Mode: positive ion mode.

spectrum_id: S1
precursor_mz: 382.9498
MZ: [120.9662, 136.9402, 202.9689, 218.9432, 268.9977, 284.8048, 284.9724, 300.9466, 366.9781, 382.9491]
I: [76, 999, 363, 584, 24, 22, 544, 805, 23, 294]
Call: Likely inorganic or metal-containing ion. (p = 0.80). Eluted at 24 s.

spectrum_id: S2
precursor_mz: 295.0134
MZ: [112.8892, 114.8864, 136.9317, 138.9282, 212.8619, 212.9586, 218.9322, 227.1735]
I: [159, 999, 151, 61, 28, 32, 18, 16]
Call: Likely inorganic or metal-containing ion. (p = 0.80). Eluted at 24 s.

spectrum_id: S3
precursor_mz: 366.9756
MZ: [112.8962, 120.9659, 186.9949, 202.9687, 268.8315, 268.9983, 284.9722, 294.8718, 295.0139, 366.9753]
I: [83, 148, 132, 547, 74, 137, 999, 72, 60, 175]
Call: Likely inorganic or metal-containing ion. (p = 0.80). Eluted at 24 s.

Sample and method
Organism: Mus musculus
Treatment: maternal Mediterranean diet plus BPA
Material: plasma
Time: 10 months
Dataset: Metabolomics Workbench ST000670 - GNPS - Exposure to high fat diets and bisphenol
